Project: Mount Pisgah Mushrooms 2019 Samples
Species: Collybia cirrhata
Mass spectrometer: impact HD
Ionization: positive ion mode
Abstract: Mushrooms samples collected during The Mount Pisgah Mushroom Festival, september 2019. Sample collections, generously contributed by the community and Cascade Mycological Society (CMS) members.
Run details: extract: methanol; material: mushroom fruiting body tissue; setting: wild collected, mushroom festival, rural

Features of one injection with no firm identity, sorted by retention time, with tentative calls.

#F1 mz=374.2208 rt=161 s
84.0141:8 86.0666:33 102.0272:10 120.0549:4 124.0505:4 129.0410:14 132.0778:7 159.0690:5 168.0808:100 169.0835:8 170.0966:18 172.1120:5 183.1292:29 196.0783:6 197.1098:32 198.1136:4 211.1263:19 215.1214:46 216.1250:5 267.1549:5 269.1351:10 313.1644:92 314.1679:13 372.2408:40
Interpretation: Low-mass fragments fit 172.1120 C12H14N+, 170.0966 C12H12N+.

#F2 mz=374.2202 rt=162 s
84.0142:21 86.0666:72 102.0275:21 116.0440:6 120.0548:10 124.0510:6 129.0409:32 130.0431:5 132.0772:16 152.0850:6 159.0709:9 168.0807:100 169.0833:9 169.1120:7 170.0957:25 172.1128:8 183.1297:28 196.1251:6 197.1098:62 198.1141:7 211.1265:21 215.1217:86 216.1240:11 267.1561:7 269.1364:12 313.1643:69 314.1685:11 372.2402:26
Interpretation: Low-mass fragments fit 172.1128 C12H14N+, 170.0957 C12H12N+, 120.0548 C6H6N3+.

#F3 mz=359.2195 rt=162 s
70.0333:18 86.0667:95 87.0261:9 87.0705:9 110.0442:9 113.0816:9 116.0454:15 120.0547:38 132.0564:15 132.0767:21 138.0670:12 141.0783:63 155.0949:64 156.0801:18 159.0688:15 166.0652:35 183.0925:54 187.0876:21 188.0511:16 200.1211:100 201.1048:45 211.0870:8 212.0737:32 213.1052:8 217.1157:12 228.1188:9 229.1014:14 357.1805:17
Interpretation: Low-mass fragments fit 156.0801 C11H10N+, 120.0547 C6H6N3+, 113.0816 C4H9N4+.

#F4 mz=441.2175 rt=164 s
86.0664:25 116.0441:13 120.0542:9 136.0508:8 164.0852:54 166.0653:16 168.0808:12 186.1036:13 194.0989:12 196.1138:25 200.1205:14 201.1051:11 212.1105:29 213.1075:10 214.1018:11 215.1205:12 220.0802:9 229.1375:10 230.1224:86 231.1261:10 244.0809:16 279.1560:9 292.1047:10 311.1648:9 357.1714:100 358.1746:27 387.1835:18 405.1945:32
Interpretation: Mass differences fit 2 H2O to 405.1945, 3 H2O to 387.1835.

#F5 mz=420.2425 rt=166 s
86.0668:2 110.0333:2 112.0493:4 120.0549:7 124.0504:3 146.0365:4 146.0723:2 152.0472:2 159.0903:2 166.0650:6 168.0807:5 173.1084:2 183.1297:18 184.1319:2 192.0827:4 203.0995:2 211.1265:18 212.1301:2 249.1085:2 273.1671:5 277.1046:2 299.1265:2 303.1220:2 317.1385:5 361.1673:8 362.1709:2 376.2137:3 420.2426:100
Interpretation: Mass differences fit C3H9N to 361.1673. Low-mass fragments fit 124.0504 C5H6N3O+, 120.0549 C6H6N3+.

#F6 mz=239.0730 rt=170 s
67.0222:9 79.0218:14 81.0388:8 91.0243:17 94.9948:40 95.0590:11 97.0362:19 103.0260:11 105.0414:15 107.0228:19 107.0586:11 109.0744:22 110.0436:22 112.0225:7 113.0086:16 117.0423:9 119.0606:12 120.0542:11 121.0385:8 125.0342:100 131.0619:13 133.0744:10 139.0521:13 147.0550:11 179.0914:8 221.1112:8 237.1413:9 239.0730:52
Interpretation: Low-mass fragments fit 125.0342 C5H5N2O2+.

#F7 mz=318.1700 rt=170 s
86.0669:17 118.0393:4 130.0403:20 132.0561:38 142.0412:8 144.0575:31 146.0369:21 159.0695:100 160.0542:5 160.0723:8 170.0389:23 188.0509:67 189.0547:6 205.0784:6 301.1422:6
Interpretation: Tentative composition C18H24NO4+. A better scan would help confirm this. Much of the strong signal is not assigned to this ion.

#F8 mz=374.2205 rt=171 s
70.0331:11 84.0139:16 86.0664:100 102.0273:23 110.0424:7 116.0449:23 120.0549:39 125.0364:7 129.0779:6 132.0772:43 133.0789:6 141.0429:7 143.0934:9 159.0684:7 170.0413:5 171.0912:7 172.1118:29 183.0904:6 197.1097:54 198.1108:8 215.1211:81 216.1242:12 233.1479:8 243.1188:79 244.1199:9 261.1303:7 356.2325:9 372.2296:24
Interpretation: Low-mass fragments fit 172.1118 C12H14N+, 171.0912 C11H11N2+, 120.0549 C6H6N3+.

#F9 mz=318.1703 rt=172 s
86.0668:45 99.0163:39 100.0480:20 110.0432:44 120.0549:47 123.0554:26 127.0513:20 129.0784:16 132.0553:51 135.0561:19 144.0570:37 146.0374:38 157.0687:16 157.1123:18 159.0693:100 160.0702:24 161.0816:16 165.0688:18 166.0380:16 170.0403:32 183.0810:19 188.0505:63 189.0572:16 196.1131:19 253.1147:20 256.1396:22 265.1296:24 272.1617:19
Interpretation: Tentative composition C18H24NO4+. A better scan would help confirm this. Much of the strong signal is not assigned to this ion.

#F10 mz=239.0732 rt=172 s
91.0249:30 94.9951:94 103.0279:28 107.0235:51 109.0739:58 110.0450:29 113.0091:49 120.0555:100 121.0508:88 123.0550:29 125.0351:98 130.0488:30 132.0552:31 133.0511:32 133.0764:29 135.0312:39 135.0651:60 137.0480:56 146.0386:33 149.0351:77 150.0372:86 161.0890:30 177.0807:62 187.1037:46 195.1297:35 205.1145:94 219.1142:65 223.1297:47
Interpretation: Unassigned.

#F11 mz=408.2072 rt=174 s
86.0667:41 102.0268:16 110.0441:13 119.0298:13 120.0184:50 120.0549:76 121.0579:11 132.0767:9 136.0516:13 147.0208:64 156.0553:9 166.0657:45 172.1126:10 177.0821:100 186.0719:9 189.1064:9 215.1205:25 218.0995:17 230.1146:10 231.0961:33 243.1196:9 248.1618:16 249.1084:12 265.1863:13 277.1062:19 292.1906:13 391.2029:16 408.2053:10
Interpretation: Low-mass fragments fit 172.1126 C12H14N+, 156.0553 C9H6N3+, 120.0549 C6H6N3+.

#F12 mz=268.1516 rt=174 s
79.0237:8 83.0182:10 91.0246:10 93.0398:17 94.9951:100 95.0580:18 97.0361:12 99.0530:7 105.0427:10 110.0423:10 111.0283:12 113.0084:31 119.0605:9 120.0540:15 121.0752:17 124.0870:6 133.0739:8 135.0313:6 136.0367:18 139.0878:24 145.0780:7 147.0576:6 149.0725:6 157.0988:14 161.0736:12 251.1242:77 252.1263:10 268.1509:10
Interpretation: Mass differences fit NH3 to 251.1242. Low-mass fragments fit 121.0752 C7H9N2+, 119.0605 C7H7N2+.

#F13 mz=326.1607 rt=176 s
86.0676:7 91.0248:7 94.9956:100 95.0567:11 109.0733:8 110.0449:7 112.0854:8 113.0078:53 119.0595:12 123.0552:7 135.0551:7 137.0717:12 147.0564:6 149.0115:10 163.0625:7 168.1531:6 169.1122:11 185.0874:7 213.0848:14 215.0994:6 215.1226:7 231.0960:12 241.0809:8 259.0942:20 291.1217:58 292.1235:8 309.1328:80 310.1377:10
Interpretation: C16H24NO6+; most likely C16H20O6 as [M+NH4]+. No structure assigned.

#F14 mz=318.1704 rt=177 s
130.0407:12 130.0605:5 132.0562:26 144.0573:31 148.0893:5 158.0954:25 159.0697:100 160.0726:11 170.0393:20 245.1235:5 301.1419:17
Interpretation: Tentative composition C18H24NO4+. A better scan would help confirm this.

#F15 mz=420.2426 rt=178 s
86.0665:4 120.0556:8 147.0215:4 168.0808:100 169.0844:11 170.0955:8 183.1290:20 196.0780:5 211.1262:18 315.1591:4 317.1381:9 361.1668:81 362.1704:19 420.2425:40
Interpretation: Mass differences fit C3H9N to 361.1668. Low-mass fragments fit 170.0955 C12H12N+, 120.0556 C6H6N3+.

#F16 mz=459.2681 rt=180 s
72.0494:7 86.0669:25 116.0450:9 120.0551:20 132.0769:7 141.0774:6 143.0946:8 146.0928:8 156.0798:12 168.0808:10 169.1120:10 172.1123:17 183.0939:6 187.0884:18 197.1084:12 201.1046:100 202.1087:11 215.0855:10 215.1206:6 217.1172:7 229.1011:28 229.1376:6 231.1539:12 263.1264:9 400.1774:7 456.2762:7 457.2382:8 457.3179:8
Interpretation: Low-mass fragments fit 172.1123 C12H14N+, 120.0551 C6H6N3+.

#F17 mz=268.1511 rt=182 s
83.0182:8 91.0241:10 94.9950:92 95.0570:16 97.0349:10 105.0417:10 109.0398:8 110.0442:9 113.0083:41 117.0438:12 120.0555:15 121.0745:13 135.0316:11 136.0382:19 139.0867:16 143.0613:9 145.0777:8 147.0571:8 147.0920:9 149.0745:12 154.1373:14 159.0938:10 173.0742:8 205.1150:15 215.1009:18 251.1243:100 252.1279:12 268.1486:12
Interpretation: Mass differences fit NH3 to 251.1243. Low-mass fragments fit 120.0555 C6H6N3+.

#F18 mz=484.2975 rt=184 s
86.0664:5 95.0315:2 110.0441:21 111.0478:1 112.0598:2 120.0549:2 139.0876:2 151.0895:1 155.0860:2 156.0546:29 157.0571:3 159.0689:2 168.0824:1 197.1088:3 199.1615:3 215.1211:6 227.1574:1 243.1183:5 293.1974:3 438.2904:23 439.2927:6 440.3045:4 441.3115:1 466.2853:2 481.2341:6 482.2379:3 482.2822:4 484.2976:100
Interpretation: Mass differences fit CH2O2 to 438.2904. Low-mass fragments fit 155.0860 C12H11+, 120.0549 C6H6N3+.

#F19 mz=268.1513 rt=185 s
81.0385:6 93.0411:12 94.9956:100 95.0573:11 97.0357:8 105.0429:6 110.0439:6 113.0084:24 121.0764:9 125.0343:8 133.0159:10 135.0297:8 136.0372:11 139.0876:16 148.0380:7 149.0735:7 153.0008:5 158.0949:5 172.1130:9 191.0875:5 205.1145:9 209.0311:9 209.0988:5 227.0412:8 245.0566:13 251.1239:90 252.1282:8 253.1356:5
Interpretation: Mass differences fit NH3 to 251.1239.
